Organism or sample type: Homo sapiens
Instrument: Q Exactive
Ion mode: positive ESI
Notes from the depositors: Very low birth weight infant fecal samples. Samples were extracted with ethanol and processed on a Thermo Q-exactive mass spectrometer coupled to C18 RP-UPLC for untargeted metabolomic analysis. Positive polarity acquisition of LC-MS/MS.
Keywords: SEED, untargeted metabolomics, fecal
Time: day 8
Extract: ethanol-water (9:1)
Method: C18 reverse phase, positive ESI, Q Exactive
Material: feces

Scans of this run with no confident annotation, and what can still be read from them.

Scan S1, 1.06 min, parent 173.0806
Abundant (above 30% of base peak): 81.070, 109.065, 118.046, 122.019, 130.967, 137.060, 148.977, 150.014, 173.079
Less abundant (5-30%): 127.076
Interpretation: The ion is C8H13O4+. This scan alone may not settle the call. Some main peaks are unassigned, so the spectrum may be mixed.

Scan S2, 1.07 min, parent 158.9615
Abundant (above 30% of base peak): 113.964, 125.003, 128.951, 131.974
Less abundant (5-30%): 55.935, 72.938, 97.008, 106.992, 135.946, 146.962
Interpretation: Likely inorganic or metal-containing ion. Estimated probability 0.80.

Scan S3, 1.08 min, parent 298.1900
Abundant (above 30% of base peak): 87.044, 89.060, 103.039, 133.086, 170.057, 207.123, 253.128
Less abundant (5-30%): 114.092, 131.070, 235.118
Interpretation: Small ions: 114.092 C6H12NO+, 89.060 C4H9O2+, 87.044 C4H7O2+. Often a marker: 89.060 (polyethylene glycol unit); isomers are possible. No formula scored well. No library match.

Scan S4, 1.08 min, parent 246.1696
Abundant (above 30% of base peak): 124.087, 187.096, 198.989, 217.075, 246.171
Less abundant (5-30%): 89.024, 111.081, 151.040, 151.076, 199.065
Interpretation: Likely formula C12H24NO4 ([M]+, ion C12H24NO4+).

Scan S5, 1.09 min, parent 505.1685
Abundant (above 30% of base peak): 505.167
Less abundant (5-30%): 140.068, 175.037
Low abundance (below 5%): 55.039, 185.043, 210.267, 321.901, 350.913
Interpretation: The ion is C23H30NaO11+. This scan alone may not settle the call.

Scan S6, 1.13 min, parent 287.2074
Abundant (above 30% of base peak): 182.155 [C11H20NO+], 241.154 [C12H21N2O3+], 287.207 [C13H27N4O3+ (precursor)]
Less abundant (5-30%): 60.056, 70.066 [C4H8N+], 89.060, 130.098 [C5H12N3O+], 133.086, 184.170 [C11H22NO+], 270.181 [C13H24N3O3+]
Interpretation: Likely formula C13H26N4O3 ([M+H]+, ion C13H27N4O3+). This scan alone may not settle the call. Estimated probability 0.71.

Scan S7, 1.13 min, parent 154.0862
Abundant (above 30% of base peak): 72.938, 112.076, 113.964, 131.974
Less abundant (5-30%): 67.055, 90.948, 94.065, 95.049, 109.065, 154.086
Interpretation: Ion formula probably C8H12NO2+. Some main peaks are unassigned, so the spectrum may be mixed.

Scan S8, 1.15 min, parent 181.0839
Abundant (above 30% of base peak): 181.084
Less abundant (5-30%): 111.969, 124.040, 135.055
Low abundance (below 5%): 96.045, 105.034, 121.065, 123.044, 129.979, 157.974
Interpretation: Ion formula probably C8H14NaO3+. This scan alone may not settle the call.

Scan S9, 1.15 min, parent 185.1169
Abundant (above 30% of base peak): 84.960, 85.065 [C5H9O+], 107.086 [C8H11+], 109.065 [C7H9O+], 117.980, 125.060 [C7H9O2+], 126.055, 151.076 [C9H11O2+], 167.107 [C10H15O2+]
Less abundant (5-30%): 143.997
Interpretation: Likely formula C10H16O3 ([M+H]+, ion C10H17O3+). Estimated probability 0.83.

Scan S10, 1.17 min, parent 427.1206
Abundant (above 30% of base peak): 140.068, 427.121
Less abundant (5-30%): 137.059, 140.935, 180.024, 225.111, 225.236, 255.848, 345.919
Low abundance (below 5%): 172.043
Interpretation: The ion is C17H24NaO11+. This ion alone may not settle the call.

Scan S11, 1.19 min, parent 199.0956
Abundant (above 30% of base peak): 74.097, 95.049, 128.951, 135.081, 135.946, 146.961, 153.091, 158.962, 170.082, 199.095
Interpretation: The ion is C10H15O4+. This scan alone may not settle the call. Some main peaks are unassigned, so the spectrum may be mixed.

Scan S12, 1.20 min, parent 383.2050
Abundant (above 30% of base peak): 140.069, 157.050 [C7H9O4+], 181.083 [C8H14NaO3+], 225.110 [C10H18NaO4+]
Less abundant (5-30%): 85.029 [C4H5O2+], 97.029 [C5H5O2+], 115.039 [C5H7O3+], 169.123 [C10H17O2+], 217.071 [C9H13O6+], 226.114
Interpretation: Ion formula probably C18H32NaO7+. This spectrum alone may not be enough to confirm it. Estimated probability 0.78.

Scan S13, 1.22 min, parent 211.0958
Abundant (above 30% of base peak): 105.034 [C7H5O+], 149.060 [C9H9O2+]
Less abundant (5-30%): 150.063, 211.094
Low abundance (below 5%): 87.044 [C4H7O2+], 95.049, 106.037
Interpretation: Tentatively 2-(2-Hydroxyethoxy)ethyl benzoate, O=C(OCCOCCO)c1ccccc1 or a related isomer (C11H14O4, [M+H]+). Class: Benzene and substituted derivatives. Estimated probability 0.52.
Chance of each structure for C11H14O4 [M+H]+: 2-(2-Hydroxyethoxy)ethyl benzoate, O=C(OCCOCCO)c1ccccc1 (44%); none of these (56%)

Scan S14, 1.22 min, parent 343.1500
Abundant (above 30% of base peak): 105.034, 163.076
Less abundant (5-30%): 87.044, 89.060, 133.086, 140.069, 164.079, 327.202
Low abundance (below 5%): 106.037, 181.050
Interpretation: Small ions: 89.060 C4H9O2+, 87.044 C4H7O2+. Often a marker: 89.060 (polyethylene glycol unit); isomers are possible. Tentative formulas, best first: C15H23N2O7+ (score 0.48, explains 85%). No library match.

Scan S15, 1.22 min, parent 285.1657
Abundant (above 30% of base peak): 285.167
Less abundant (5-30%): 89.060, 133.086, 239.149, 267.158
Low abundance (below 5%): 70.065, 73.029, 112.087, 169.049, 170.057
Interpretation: Small ions: 112.087 C5H10N3+, 89.060 C4H9O2+, 73.029 C3H5O2+, 70.065 C4H8N+. Often a marker: 89.060 (polyethylene glycol unit), 70.065 (proline immonium); isomers are possible. Tentative formulas, best first: C10H25N2O7+ (score 0.23, explains 63%). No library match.

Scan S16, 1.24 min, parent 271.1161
Abundant (above 30% of base peak): 87.044 [C4H7O2+], 271.116 [C11H20NaO6+ (precursor)]
Less abundant (5-30%): 89.060 [C4H9O2+], 103.039 [C4H7O3+], 131.070 [C6H11O3+], 133.086 [C6H13O3+], 167.071 [C9H11O3+], 192.911, 219.123 [C10H19O5+], 248.900
Interpretation: Ion formula probably C11H20NaO6+. This ion alone may not settle the call. Estimated probability 0.79.

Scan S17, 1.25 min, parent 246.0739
Abundant (above 30% of base peak): 124.087, 246.074 [C11H13NNaO4+ (precursor)]
Less abundant (5-30%): 99.044 [C5H7O2+], 125.060 [C7H9O2+], 151.076 [C9H11O2+], 170.082 [C8H12NO3+], 187.097, 193.086 [C11H13O3+], 198.990, 211.097
Interpretation: Ion formula probably C11H13NNaO4+. This scan alone may not settle the call. Estimated probability 0.84.

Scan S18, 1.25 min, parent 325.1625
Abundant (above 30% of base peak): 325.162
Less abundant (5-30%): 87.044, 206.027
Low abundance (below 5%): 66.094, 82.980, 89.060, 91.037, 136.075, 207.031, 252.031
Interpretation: Ion formula probably C15H26NaO6+. This scan alone may not settle the call.

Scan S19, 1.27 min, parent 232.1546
Abundant (above 30% of base peak): 74.097, 95.049 [C6H7O+], 99.044 [C5H7O2+], 109.065 [C7H9O+], 113.060 [C6H9O2+], 151.076 [C9H11O2+], 155.071 [C8H11O3+], 179.070, 197.081, 215.092
Interpretation: The ion is C11H22NO4+. Estimated probability 0.98.

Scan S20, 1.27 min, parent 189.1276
Abundant (above 30% of base peak): 147.117 [C11H15+], 171.117 [C13H15+], 189.128 [C13H17O+ (precursor)]
Less abundant (5-30%): 97.101 [C7H13+], 105.070 [C8H9+], 125.096 [C8H13O+], 145.101 [C11H13+], 156.093 [C12H12+•], 164.985, 173.081
Interpretation: Likely formula C13H16O ([M+H]+, ion C13H17O+). Estimated probability 0.71.
Chance of each structure for C13H16O [M+H]+: 8,9-dimethylidenetricyclo[3.3.3.01,5]undecan-2-one, C=C1CCC23CCC(=C)C12C(=O)CC3 (21%); 3,3,8a-trimethyl-2H-azulen-1-one, CC1(C)CC(=O)C2(C)C=CC=CC=C12 (5%); 4,7-dimethyl-2,3,4,9a-tetrahydrobenzo[7]annulen-1-one, CC1=CC=C2C(C)CCC(=O)C2C=C1 (5%); none of these (69%)

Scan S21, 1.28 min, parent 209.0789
Abundant (above 30% of base peak): 209.079 [C9H14NaO4+ (precursor)]
Less abundant (5-30%): 84.960, 87.044 [C4H7O2+], 109.065 [C7H9O+], 143.997, 149.060 [C9H9O2+], 151.076 [C9H11O2+], 175.096, 184.970, 192.101
Interpretation: Likely formula C9H14O4 ([M+Na]+, ion C9H14NaO4+). This ion alone may not settle the call. Estimated probability 0.81.

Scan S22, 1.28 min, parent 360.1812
Abundant (above 30% of base peak): 105.034 [C7H5O+], 163.076 [C10H11O2+]
Less abundant (5-30%): 149.059 [C9H9O2+], 164.079
Low abundance (below 5%): 102.092, 140.068
Interpretation: Tentatively Di(propylene glycol) dibenzoate, CC(COCC(C)OC(=O)c1ccccc1)OC(=O)c1ccccc1 (C20H22O5, [M+NH4]+). Class: Benzene and substituted derivatives. Estimated probability 0.62.
Chance of each structure for C20H22O5 [M+NH4]+: Di(propylene glycol) dibenzoate, CC(COCC(C)OC(=O)c1ccccc1)OC(=O)c1ccccc1 (62%); 2-(2-benzoyloxypropoxy)propyl benzoate, CC(COC(=O)c1ccccc1)OCC(C)OC(=O)c1ccccc1 (14%); 2-(1-benzoyloxypropan-2-yloxy)propyl benzoate, CC(COC(=O)c1ccccc1)OC(C)COC(=O)c1ccccc1 (6%); 3-(3-benzoyloxypropoxy)propyl benzoate, O=C(OCCCOCCCOC(=O)c1ccccc1)c1ccccc1 (4%); none of these (14%)

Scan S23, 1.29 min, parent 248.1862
Abundant (above 30% of base peak): 85.065 [C5H9O+], 124.087, 167.107 [C10H15O2+]
Less abundant (5-30%): 89.024 [C3H5O3+], 107.086 [C8H11+], 109.065 [C7H9O+], 121.102 [C9H13+], 149.097 [C10H13O+], 161.097, 185.118 [C10H17O3+]
Interpretation: Likely formula C12H22O4 ([M+NH4]+, ion C12H26NO4+). Estimated probability 0.81.

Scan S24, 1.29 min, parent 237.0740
Abundant (above 30% of base peak): 87.044 [C4H7O2+], 237.074 [C10H14NaO5+ (precursor)]
Less abundant (5-30%): 73.029 [C3H5O2+], 90.977, 105.034 [C7H5O+], 149.012, 163.077 [C10H11O2+], 177.007, 177.056 [C10H9O3+], 213.924
Interpretation: Likely formula C10H14O5 ([M+Na]+, ion C10H14NaO5+). This scan alone may not settle the call. Estimated probability 0.72.

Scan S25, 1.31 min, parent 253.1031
Abundant (above 30% of base peak): 87.044 [C4H7O2+], 136.076, 193.084 [C9H14NaO3+], 253.104 [C11H18NaO5+ (precursor)]
Less abundant (5-30%): 104.107, 131.071 [C6H11O3+], 178.087, 194.088
Low abundance (below 5%): 103.039, 219.122
Interpretation: Ion formula probably C11H18NaO5+. Estimated probability 0.51.

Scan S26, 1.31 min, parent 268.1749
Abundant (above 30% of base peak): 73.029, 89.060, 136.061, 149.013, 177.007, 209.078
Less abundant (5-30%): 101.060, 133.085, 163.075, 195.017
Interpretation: The ion is C11H26NO6+.

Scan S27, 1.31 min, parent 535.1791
Abundant (above 30% of base peak): 535.181 [C24H32NaO12+ (precursor)]
Less abundant (5-30%): 131.862, 140.068, 175.036 [C8H8NaO3+], 204.854, 299.062 [C9H15O11+], 314.917, 515.943
Interpretation: Likely formula C24H32O12 ([M+Na]+, ion C24H32NaO12+). This scan alone may not settle the call. Estimated probability 0.88.

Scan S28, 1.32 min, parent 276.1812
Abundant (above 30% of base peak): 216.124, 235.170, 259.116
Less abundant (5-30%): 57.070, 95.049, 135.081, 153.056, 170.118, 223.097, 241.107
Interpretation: Ion formula probably C13H26NO5+. This ion alone may not settle the call. Some main peaks are unassigned, so the spectrum may be mixed.

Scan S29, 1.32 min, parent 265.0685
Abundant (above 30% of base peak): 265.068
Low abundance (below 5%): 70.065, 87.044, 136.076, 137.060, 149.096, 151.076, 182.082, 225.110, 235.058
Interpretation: Losses from the precursor: CH2O to 235.058. Small ions: 87.044 C4H7O2+, 70.065 C4H8N+. Often a marker: 70.065 (proline immonium); isomers are possible. No formula scored well. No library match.

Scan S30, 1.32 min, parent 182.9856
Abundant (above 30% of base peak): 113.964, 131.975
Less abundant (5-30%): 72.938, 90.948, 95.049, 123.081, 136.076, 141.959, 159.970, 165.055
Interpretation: Likely inorganic or metal-containing ion. Estimated probability 0.80.

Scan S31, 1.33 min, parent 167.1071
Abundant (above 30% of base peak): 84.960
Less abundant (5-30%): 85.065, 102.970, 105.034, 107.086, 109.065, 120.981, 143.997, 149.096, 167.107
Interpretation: Likely formula C10H14O2 ([M+H]+, ion C10H15O2+). Some main peaks are unassigned, so the spectrum may be mixed.

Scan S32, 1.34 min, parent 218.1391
Abundant (above 30% of base peak): 87.044 [C4H7O2+], 137.060 [C8H9O2+], 149.012, 177.007
Less abundant (5-30%): 95.049 [C6H7O+], 125.060 [C7H9O2+], 131.002, 155.071 [C8H11O3+], 183.102 [C10H15O3+], 194.944
Interpretation: Likely formula C10H16O4 ([M+NH4]+, ion C10H20NO4+). Estimated probability 0.80.

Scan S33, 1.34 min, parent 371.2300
Abundant (above 30% of base peak): 89.060 [C4H9O2+], 91.057, 133.086 [C6H13O3+], 140.068
Less abundant (5-30%): 73.029 [C3H5O2+], 73.047, 87.044 [C4H7O2+], 177.112 [C8H17O4+], 285.009, 286.010
Interpretation: Likely Octaethylene glycol, OCCOCCOCCOCCOCCOCCOCCOCCO or a close isomer (C16H34O9, [M+H]+). Estimated probability 0.85.
Chance of each structure for C16H34O9 [M+H]+: Octaethylene glycol, OCCOCCOCCOCCOCCOCCOCCOCCO (50%); none of these (50%)

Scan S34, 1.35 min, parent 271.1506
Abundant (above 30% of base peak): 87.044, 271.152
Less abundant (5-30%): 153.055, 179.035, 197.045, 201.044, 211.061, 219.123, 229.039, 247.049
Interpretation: Ion formula probably C12H24NaO5+.
